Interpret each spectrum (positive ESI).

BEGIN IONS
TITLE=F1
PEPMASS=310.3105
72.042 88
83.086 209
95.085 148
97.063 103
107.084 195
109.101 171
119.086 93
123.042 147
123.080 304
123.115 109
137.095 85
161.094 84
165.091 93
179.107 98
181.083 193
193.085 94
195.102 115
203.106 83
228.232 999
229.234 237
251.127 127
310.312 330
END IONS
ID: Ion formula probably C20H40NO+. Retention time: 6.3 min.
Fragment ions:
83.086 C6H11+
95.085 C7H11+
97.063 C6H9O+
109.101 C8H13+
119.086 C9H11+
137.095 C9H13O+
228.232 C14H30NO+
310.312 precursor
Structure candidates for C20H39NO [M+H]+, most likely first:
N-cyclohexyltetradecanamide, CCCCCCCCCCCCCC(=O)NC1CCCCC1: 0.21
not listed: 0.79

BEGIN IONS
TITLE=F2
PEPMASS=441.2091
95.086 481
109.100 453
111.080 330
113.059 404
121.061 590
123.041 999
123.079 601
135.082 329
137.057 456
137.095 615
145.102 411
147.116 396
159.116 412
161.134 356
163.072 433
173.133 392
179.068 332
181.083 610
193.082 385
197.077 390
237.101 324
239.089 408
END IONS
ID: Likely formula C20H34O9 ([M+Na]+, ion C20H34NaO9+). This scan alone may not settle the call. Retention time: 6.1 min.
Fragment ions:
95.086 C7H11+
109.100 C8H13+
111.080 C7H11O+
113.059 C6H9O2+
121.061 C6H10NaO+
137.057 C6H10NaO2+
137.095 C9H13O+
147.116 C11H15+
159.116 C12H15+
163.072 C8H12NaO2+
179.068 C8H12NaO3+
181.083 C8H14NaO3+
193.082 C9H14NaO3+
197.077 C8H14NaO4+

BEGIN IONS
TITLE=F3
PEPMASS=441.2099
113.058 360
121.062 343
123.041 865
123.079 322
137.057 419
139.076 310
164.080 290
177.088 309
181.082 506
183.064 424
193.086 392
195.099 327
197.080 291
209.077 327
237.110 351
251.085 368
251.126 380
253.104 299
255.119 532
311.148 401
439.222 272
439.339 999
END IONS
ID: Likely formula C20H34O9 ([M+Na]+, ion C20H34NaO9+). This scan alone may not settle the call. Retention time: 6.7 min.
Fragment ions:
121.062 C6H10NaO+
137.057 C6H10NaO2+
139.076 C8H11O2+
177.088 C9H14NaO2+
193.086 C11H13O3+
195.099 C9H16NaO3+
197.080 C10H13O4+
209.077 C9H14NaO4+
253.104 C11H18NaO5+
255.119 C11H20NaO5+

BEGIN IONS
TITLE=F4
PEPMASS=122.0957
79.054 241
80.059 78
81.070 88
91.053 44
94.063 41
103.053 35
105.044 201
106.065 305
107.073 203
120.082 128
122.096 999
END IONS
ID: Likely formula C8H11N ([M+H]+, ion C8H12N+). Retention time: 6.2 min.
Fragment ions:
79.054 C6H7+
81.070 C6H9+
91.053 C7H7+
106.065 C7H8N+
122.096 precursor
Structure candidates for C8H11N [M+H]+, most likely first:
2,4,6-Trimethylpyridine, Cc1cc(C)nc(C)c1: 0.21
3,5-Xylidine, Cc1cc(C)cc(N)c1: 0.04
2,3-Xylidine, Cc1cccc(N)c1C: 0.03
2,4-Dimethylaniline, Cc1ccc(N)c(C)c1: 0.03
not listed: 0.69

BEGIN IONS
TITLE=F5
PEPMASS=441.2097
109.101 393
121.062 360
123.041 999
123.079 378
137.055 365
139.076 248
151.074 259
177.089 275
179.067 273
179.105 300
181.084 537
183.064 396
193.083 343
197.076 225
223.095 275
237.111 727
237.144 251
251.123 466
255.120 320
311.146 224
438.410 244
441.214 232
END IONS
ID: Likely formula C20H34O9 ([M+Na]+, ion C20H34NaO9+). This scan alone may not settle the call. Retention time: 6.4 min.
Fragment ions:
109.101 C8H13+
121.062 C6H10NaO+
139.076 C8H11O2+
151.074 C9H11O2+
177.089 C9H14NaO2+
179.067 C8H12NaO3+
181.084 C8H14NaO3+
183.064 C9H11O4+
193.083 C9H14NaO3+
237.144 C12H22NaO3+

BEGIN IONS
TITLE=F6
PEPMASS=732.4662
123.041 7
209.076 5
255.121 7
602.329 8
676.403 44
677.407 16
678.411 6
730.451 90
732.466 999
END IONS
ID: Neutral losses: C4H8 to 676.403. Tentative formulas, best first: C39H67NNaO10+ (100% of fragment height). Retention time: 6.6 min.

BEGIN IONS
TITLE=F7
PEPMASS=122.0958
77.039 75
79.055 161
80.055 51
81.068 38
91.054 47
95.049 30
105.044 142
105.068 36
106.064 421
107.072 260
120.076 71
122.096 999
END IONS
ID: Likely formula C8H11N ([M+H]+, ion C8H12N+). Retention time: 6.5 min.
Fragment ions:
77.039 C6H5+
79.055 C6H7+
91.054 C7H7+
106.064 C7H8N+
122.096 precursor
Structure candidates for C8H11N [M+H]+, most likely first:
2,4,6-Trimethylpyridine, Cc1cc(C)nc(C)c1: 0.21
3,5-Xylidine, Cc1cc(C)cc(N)c1: 0.04
2,3-Xylidine, Cc1cccc(N)c1C: 0.03
2,4-Dimethylaniline, Cc1ccc(N)c(C)c1: 0.03
not listed: 0.69

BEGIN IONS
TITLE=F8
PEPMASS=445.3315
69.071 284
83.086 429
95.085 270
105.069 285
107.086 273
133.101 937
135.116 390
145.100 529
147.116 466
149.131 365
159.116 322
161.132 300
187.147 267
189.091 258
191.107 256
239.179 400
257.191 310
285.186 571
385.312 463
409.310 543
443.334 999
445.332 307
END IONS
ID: Likely formula C28H44O4 ([M+H]+, ion C28H45O4+). Retention time: 5.9 min.
Fragment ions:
69.071 C5H9+
83.086 C6H11+
95.085 C7H11+
105.069 C8H9+
107.086 C8H11+
133.101 C10H13+
135.116 C10H15+
145.100 C11H13+
147.116 C11H15+
149.131 C11H17+
159.116 C12H15+
161.132 C12H17+
187.147 C14H19+
189.091 C12H13O2+
191.107 C12H15O2+
239.179 C18H23+
257.191 C18H25O+
285.186 C19H25O2+
385.312 C26H41O2+
409.310 C28H41O2+
445.332 precursor

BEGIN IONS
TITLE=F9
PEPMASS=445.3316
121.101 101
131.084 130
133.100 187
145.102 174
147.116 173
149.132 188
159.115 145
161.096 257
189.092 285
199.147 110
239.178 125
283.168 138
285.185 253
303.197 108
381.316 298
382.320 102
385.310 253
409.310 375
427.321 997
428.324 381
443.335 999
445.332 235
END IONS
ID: Likely formula C28H44O4 ([M+H]+, ion C28H45O4+). Retention time: 5.8 min.
Fragment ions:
121.101 C9H13+
131.084 C10H11+
133.100 C10H13+
145.102 C11H13+
147.116 C11H15+
149.132 C11H17+
159.115 C12H15+
161.096 C11H13O+
189.092 C12H13O2+
199.147 C15H19+
239.178 C18H23+
285.185 C19H25O2+
303.197 C19H27O3+
381.316 C27H41O+
385.310 C26H41O2+
409.310 C28H41O2+
427.321 C28H43O3+
445.332 precursor
Structure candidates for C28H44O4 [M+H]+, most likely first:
3beta,5alpha,9alpha-trihydroxyergosta-7,22-dien-6-one, CC(C)C(C)C=CC(C)C1CCC2C3=CC(=O)C4(O)CC(O)CCC4(C)C3(O)CCC21C: 0.11
5,9-Epidioxy-3-hydroxyergost-7-en-6-one, CC(C)C(C)CCC(C)C1CCC2C3=CC(=O)C45CC(O)CCC4(C)C3(CCC21C)OO5: 0.04
CC(C)C(C)C=CC(C)C1CCC2C1(C)CCC1C23OOC2(C=C3O)CC(O)CCC12C: 0.03
not listed: 0.82

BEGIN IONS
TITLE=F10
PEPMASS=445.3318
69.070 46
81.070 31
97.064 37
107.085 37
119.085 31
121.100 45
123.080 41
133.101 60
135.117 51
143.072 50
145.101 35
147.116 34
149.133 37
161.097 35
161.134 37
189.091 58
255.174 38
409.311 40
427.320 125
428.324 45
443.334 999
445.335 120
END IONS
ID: Likely formula C28H44O4 ([M+H]+, ion C28H45O4+). Much of the strong signal is not assigned to this ion. Retention time: 5.9 min.

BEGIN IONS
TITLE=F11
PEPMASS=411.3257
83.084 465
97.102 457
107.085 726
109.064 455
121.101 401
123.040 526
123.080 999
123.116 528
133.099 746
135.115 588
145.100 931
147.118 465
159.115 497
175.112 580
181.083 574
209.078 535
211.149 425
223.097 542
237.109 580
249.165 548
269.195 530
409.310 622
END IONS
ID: Ion formula probably C28H43O2+. Retention time: 6.1 min.

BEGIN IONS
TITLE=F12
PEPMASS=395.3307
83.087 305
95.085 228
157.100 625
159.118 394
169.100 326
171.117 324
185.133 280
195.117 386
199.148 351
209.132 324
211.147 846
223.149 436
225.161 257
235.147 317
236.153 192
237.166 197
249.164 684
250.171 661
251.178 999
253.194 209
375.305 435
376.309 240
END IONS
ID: Ion formula probably C28H43O+. Another ion of the same compound would help confirm this. Retention time: 5.9 min.
Fragment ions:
95.085 C7H11+
157.100 C12H13+
159.118 C12H15+
169.100 C13H13+
171.117 C13H15+
185.133 C14H17+
195.117 C15H15+
199.148 C15H19+
209.132 C16H17+
211.147 C16H19+
223.149 C17H19+
251.178 C19H23+
253.194 C19H25+

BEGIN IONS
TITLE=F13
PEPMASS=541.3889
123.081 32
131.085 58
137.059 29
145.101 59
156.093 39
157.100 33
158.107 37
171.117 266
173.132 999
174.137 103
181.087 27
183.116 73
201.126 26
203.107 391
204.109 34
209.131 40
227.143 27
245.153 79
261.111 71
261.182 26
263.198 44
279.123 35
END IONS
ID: Small ions: 171.117 C13H15+, 145.101 C11H13+, 131.085 C10H11+. Retention time: 5.7 min.

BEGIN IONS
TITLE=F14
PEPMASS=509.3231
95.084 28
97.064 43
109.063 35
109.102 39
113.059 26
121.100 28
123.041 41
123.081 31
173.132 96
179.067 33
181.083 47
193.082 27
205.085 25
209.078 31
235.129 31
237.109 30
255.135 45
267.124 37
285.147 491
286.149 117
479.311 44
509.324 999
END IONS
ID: Ion formula probably C30H46NaO5+. Another ion of the same compound would help confirm this. Retention time: 6.1 min.
Fragment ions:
97.064 C6H9O+
109.102 C8H13+
113.059 C6H9O2+
179.067 C8H12NaO3+
181.083 C8H14NaO3+
193.082 C9H14NaO3+
205.085 C12H13O3+
209.078 C9H14NaO4+
235.129 C12H20NaO3+
237.109 C11H18NaO4+
255.135 C15H20NaO2+
267.124 C14H19O5+
479.311 C29H44NaO4+
509.324 precursor

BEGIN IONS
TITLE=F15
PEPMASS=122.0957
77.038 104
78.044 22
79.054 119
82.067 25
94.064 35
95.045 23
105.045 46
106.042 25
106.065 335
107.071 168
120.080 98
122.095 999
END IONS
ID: Likely formula C8H11N ([M+H]+, ion C8H12N+). Retention time: 6.6 min.
Fragment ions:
77.038 C6H5+
79.054 C6H7+
94.064 C6H8N+
106.065 C7H8N+
122.095 precursor
Structure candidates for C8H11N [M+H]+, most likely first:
2,4,6-Trimethylpyridine, Cc1cc(C)nc(C)c1: 0.21
3,5-Xylidine, Cc1cc(C)cc(N)c1: 0.04
2,3-Xylidine, Cc1cccc(N)c1C: 0.03
2,4-Dimethylaniline, Cc1ccc(N)c(C)c1: 0.03
not listed: 0.69

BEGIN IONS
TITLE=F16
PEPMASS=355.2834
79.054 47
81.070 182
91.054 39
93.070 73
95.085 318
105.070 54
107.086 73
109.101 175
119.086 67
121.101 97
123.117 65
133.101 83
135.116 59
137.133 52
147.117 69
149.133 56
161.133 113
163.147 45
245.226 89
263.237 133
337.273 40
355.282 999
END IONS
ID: Likely formula C21H38O4 ([M+H]+, ion C21H39O4+). Retention time: 5.7 min.
Fragment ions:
79.054 C6H7+
81.070 C6H9+
91.054 C7H7+
93.070 C7H9+
95.085 C7H11+
105.070 C8H9+
107.086 C8H11+
109.101 C8H13+
119.086 C9H11+
121.101 C9H13+
123.117 C9H15+
133.101 C10H13+
135.116 C10H15+
137.133 C10H17+
147.117 C11H15+
149.133 C11H17+
161.133 C12H17+
163.147 C12H19+
245.226 C18H29+
263.237 C18H31O+
337.273 C21H37O3+
355.282 precursor

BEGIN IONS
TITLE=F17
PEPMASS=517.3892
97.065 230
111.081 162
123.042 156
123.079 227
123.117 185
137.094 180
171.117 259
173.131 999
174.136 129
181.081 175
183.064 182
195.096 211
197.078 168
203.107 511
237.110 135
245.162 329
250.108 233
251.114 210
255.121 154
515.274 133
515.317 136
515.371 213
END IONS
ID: Small ions: 171.117 C13H15+, 123.117 C9H15+. Retention time: 5.9 min.

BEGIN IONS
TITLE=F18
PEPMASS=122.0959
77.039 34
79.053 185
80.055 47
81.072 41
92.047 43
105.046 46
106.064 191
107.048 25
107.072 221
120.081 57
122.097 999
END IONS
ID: Likely formula C8H11N ([M+H]+, ion C8H12N+). Class: Pyridines and derivatives. This scan alone may not settle the call. Retention time: 6.5 min.
Fragment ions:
77.039 C6H5+
106.064 C7H8N+
122.097 precursor
Structure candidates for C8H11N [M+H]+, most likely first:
2,4,6-Trimethylpyridine, Cc1cc(C)nc(C)c1: 0.31
2,3,6-trimethylpyridine, Cc1ccc(C)c(C)n1: 0.03
not listed: 0.66

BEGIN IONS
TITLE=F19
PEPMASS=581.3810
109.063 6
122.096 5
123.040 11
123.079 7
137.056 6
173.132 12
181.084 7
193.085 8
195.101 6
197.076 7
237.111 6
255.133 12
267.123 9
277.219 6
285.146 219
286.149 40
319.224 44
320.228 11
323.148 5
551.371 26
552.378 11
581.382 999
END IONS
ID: Neutral losses: CH2O to 551.371. Tentative formulas, best first: C31H53N2O8+ (91% of fragment height). Retention time: 5.7 min.

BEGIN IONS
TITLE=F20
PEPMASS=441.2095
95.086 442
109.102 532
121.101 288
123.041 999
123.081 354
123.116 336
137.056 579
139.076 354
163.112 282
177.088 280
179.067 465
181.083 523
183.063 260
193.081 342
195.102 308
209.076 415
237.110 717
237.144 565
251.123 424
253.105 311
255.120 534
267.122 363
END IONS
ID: Likely formula C20H34O9 ([M+Na]+, ion C20H34NaO9+). This scan alone may not settle the call. Retention time: 6.6 min.
Fragment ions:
95.086 C7H11+
109.102 C8H13+
121.101 C9H13+
123.116 C9H15+
137.056 C6H10NaO2+
139.076 C8H11O2+
163.112 C11H15O+
177.088 C9H14NaO2+
179.067 C8H12NaO3+
181.083 C8H14NaO3+
183.063 C7H12NaO4+
195.102 C11H15O3+
237.144 C12H22NaO3+
251.123 C12H20NaO4+

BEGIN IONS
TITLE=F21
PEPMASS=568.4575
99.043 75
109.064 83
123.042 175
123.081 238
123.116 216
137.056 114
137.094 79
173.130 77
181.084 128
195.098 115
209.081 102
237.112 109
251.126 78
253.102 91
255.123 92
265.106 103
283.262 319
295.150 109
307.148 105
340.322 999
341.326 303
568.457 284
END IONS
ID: Ion formula probably C33H62NO6+. Retention time: 5.7 min.
Fragment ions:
99.043 C5H7O2+
109.064 C7H9O+
123.116 C9H15+
137.094 C9H13O+
209.081 C11H13O4+
237.112 C13H17O4+
251.126 C14H19O4+
255.123 C13H19O5+
265.106 C14H17O5+
283.262 C18H35O2+
340.322 C21H42NO2+
568.457 precursor

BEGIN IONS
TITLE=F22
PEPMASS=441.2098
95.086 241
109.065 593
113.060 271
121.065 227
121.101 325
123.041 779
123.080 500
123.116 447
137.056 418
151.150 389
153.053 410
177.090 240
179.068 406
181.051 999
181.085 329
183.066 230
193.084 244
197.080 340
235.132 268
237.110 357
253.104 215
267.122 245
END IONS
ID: Ion formula probably C20H34NaO9+. Retention time: 6.2 min.
Fragment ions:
95.086 C7H11+
109.065 C7H9O+
113.060 C6H9O2+
121.065 C8H9O+
121.101 C9H13+
123.116 C9H15+
137.056 C6H10NaO2+
177.090 C11H13O2+
179.068 C8H12NaO3+
181.085 C10H13O3+
183.066 C9H11O4+
193.084 C9H14NaO3+
197.080 C10H13O4+
253.104 C11H18NaO5+

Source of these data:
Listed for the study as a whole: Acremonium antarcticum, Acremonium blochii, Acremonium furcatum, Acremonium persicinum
Acquired on: impact HD
Preparation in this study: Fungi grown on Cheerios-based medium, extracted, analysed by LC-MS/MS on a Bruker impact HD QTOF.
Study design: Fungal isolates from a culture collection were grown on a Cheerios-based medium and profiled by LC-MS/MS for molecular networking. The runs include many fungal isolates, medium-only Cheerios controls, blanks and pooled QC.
Method: LC-MS/MS, Bruker impact HD
Medium: Cheerios-based medium
Project: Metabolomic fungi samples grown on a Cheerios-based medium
